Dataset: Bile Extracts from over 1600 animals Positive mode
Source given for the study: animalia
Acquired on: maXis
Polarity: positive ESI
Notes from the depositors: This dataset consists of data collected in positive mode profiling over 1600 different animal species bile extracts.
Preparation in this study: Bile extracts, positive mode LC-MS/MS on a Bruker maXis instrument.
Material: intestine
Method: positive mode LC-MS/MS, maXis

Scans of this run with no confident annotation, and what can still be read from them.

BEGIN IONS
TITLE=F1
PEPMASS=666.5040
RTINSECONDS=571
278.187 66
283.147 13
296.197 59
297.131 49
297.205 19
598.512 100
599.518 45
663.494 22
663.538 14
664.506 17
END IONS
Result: Likely inorganic or metal-containing ion. This scan alone may not settle the call. Estimated probability 0.52.

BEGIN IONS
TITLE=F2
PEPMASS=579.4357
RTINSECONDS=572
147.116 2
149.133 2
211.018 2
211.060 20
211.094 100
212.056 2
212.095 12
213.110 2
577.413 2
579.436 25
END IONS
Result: Tentatively CC(C)CCCC(C)C1CCC2C3CC=C4CC(OC(=O)CCCCCCCC(=O)O)CCC4(C)C3CCC12C or a related isomer (C36H60O4, [M+Na]+). Likely class: Steroids and steroid derivatives. Estimated probability 0.51.
Chance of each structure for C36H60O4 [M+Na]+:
  0.46 CC(C)CCCC(C)C1CCC2C3CC=C4CC(OC(=O)CCCCCCCC(=O)O)CCC4(C)C3CCC12C
  0.06 COC(=O)CC(CC(C)C)C(=O)OC1CCC2(C)C(=CCC3C2CCC2(C)C(C(C)CCCC(C)C)CCC32)C1
  0.48 none of these

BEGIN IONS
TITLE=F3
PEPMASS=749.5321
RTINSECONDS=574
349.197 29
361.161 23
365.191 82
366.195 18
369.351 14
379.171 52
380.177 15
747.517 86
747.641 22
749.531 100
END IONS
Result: Formula candidates: C47H73O7+ 0.15.

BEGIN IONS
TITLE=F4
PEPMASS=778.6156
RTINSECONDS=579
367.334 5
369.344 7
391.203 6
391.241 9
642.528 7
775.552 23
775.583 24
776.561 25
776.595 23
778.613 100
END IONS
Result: Tentative composition C46H84NO8+. This scan alone may not settle the call.

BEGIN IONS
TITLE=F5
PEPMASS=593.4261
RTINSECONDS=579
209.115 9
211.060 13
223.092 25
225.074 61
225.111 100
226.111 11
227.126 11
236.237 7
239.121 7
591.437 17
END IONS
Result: Formula candidates: C30H62N2O7P+ 0.11.

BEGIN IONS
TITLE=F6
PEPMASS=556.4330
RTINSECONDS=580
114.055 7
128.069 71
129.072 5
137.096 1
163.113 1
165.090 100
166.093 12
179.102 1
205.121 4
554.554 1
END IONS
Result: Tentative composition C35H58NO4+. Likely class: Prenol lipids. Estimated probability 0.83.

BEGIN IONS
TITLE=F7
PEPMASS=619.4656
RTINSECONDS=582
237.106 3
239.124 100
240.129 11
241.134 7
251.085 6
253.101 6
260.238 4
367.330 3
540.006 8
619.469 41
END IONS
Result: Formula candidates: C36H63N2O6+ 0.10.

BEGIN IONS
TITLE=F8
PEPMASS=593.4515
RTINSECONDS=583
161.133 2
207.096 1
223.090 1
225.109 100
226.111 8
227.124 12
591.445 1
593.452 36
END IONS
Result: Formula candidates: C34H61N2O6+ 0.14.

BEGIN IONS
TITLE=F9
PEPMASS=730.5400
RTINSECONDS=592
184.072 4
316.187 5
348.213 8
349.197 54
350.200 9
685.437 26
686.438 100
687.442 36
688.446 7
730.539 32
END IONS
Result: Tentative composition C40H77NO8P+. This scan alone may not settle the call. Some main peaks are unassigned, so the spectrum may be mixed.

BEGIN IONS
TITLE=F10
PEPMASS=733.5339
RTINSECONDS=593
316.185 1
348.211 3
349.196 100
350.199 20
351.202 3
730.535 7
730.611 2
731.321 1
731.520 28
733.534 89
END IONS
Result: Formula candidates: C40H78O9P+ 0.18.

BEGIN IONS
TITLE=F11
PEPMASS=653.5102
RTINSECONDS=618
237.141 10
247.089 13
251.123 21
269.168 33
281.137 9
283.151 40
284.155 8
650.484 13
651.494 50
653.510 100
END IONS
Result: Formula candidates: C34H73N2O7S+ 0.12.

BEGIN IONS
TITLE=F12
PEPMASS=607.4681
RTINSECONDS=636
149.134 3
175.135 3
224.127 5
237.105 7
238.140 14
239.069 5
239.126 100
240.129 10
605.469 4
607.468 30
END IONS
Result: Ion C38H64NaO4+, likely [M+Na]+ of C38H64O4; structure open. Likely class: Steroids and steroid derivatives. Estimated probability 0.74.
Chance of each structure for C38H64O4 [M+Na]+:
  0.16 CC(C)CCCC(C)C1CCC2C3CC=C4CC(OC(=O)CCCCCCCCCC(=O)O)CCC4(C)C3CCC12C (in silico)
  0.84 none of these

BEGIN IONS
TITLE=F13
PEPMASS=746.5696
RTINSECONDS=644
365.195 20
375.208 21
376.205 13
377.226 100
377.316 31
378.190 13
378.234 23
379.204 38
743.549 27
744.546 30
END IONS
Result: Formula candidates: C41H81NO8P+ 0.28.

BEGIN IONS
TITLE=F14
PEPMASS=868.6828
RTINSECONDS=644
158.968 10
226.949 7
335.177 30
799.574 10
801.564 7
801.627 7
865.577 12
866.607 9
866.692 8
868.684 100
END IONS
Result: No annotation.

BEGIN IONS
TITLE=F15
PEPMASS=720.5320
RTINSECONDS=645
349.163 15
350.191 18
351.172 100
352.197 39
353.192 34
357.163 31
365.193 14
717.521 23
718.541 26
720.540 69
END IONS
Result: Formula candidates: C42H74NO8+ 0.11.

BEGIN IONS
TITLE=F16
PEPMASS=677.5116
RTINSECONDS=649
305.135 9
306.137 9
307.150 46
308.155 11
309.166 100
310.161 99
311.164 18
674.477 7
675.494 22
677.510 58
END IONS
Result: Formula candidates: C37H74O8P+ 0.41.

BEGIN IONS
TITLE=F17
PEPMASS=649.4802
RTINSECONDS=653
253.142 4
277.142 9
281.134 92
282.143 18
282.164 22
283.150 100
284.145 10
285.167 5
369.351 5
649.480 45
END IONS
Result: Formula candidates: C34H69N2O7S+ 0.10.

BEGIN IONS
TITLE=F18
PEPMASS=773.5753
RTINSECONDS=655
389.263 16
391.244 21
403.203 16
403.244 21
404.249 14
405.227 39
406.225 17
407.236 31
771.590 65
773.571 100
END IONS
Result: No annotation.

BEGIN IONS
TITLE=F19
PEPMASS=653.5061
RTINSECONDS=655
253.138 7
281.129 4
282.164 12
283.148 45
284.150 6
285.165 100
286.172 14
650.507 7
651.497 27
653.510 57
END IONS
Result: Formula candidates: C37H69N2O7+ 0.13.

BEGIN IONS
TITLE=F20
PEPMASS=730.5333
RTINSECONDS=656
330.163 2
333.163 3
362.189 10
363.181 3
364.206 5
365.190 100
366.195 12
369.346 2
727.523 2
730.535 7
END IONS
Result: Formula candidates: C42H72N3O7+ 0.08.

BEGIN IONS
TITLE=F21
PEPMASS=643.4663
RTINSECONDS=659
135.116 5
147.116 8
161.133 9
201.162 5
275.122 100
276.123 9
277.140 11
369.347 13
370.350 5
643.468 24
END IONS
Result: Formula candidates: C38H63N2O6+ 0.09.

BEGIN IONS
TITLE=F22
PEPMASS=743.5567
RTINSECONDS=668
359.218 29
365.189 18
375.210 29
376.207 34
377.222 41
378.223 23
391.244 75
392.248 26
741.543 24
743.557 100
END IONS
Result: Formula candidates: C42H80O8P+ 0.69. The first would be C42H79O8P as [M+H]+.

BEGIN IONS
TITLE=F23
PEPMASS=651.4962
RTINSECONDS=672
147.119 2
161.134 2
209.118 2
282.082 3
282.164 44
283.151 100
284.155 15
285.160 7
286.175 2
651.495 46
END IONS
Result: Formula candidates: C34H71N2O7S+ 0.10.

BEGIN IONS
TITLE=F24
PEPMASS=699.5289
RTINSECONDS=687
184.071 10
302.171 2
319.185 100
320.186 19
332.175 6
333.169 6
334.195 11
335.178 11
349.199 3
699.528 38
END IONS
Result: Tentative composition C45H72NaO4+. Another ion of the same compound would help confirm this. Estimated probability 0.65.

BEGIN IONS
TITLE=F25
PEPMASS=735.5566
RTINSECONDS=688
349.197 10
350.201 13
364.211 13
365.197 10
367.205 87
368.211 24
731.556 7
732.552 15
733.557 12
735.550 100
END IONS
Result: Formula candidates: C40H79O11+ 0.10.

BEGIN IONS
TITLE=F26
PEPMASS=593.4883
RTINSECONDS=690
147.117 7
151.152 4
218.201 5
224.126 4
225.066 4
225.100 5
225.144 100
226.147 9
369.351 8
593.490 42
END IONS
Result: Tentative composition C38H66NaO3+. Estimated probability 0.51.

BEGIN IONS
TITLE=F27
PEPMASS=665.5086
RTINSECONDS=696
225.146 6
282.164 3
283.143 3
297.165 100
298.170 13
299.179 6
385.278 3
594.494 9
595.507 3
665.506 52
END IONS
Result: Formula candidates: C38H69N2O7+ 0.08.

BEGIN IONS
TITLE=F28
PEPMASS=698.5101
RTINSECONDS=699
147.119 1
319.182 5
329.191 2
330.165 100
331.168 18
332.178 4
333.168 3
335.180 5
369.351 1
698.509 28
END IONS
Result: Formula candidates: C39H73NO7P+ 0.59. The first would be C39H72NO7P as [M+H]+.

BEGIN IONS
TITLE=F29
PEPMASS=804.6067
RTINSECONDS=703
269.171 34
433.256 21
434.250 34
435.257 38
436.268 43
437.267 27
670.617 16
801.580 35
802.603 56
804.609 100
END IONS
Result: No confident match or formula.

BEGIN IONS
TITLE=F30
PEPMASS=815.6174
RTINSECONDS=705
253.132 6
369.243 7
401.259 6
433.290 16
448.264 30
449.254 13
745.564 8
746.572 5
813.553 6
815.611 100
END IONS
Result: Not annotated.
